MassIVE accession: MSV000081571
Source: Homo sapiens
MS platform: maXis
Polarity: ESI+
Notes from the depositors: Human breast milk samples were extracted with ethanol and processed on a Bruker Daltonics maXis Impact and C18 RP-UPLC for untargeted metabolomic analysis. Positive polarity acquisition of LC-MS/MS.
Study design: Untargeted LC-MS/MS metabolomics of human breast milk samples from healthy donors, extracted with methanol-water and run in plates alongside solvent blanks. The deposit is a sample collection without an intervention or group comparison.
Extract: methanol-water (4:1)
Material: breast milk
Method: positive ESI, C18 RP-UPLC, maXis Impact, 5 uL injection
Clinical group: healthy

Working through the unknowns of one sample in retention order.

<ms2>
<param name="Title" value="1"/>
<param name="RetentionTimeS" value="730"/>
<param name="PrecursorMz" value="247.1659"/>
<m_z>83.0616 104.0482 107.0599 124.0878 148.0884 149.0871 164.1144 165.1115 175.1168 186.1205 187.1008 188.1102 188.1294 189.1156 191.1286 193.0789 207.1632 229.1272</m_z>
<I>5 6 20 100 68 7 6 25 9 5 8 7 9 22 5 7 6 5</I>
<ion>"C4H7N2+" "" "C6H7N2+" "C6H10N3+" "" "" "" "" "" "" "" "" "" "" "C10H15N4+ (loss of C2H4N2)" "" "" ""</ion>
</ms2>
The ion is C12H19N6+. A better scan would help confirm this. (p = 0.95)

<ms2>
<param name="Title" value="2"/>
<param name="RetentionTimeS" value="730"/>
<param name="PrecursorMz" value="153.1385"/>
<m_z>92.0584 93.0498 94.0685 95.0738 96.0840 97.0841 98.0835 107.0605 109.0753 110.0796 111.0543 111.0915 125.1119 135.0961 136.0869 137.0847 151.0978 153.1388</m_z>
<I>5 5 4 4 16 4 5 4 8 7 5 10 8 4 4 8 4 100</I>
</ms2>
The ion is C9H17N2+.

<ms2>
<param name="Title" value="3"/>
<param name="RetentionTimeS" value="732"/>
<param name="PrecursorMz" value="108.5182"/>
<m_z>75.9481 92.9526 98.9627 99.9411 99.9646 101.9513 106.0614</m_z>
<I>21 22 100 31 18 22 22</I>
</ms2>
Reads as inorganic or metal-containing ion. (p = 0.80)

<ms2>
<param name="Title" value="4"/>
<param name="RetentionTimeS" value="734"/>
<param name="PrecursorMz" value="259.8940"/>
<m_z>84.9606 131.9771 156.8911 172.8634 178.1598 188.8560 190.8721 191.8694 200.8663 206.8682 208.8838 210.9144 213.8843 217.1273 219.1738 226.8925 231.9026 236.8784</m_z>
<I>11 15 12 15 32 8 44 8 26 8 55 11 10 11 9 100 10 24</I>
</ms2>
Reads as inorganic or metal-containing ion. (p = 0.65)

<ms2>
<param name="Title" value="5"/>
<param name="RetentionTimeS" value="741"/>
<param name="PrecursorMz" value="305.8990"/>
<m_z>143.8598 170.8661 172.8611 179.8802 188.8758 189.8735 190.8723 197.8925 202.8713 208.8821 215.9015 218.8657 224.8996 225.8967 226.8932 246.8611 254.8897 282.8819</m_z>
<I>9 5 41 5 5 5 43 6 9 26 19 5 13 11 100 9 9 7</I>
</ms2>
Reads as inorganic or metal-containing ion. (p = 0.80)

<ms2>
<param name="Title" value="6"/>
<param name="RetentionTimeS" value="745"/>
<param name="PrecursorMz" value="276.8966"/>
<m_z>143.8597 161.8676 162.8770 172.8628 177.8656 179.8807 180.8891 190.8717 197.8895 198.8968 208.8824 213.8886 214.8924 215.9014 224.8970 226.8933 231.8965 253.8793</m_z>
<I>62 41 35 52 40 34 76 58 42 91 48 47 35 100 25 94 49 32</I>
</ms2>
Reads as inorganic or metal-containing ion. (p = 0.80)

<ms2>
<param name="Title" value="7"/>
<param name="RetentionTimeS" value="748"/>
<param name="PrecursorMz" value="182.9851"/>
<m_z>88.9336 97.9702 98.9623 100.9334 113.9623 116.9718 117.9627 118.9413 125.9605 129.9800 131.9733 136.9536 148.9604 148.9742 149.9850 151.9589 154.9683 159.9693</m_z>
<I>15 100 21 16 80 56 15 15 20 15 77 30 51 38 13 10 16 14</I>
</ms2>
Reads as inorganic or metal-containing ion. (p = 0.80)
